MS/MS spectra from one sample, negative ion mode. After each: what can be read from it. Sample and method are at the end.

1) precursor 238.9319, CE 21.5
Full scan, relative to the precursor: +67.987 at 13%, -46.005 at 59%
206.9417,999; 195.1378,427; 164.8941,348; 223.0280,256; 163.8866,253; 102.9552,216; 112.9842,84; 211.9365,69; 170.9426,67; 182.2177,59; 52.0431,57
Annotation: Likely inorganic or metal-containing ion. Confidence 0.80. RT = 38.1 min

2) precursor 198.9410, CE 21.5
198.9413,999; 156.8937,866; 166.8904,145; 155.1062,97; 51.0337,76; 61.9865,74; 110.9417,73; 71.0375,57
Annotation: Likely inorganic or metal-containing ion. Confidence 0.80. RT = 38.1 min

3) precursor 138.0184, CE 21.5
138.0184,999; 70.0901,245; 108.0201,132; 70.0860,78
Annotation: Likely inorganic or metal-containing ion. This scan alone may not settle the call. Confidence 0.78. RT = 38.1 min

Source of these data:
Organism: Solanum lycopersicum
Mass spectrometer: Thermo Q Exactive Plus Orbitrap
Study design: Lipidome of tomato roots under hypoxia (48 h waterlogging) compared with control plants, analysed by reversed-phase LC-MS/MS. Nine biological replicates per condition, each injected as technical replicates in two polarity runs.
Treatment: hypoxia (48 h waterlogging)
Material: roots
Extract: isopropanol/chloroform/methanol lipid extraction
Method: C30 reversed phase, negative mode
Strain: Moneymaker
Dataset: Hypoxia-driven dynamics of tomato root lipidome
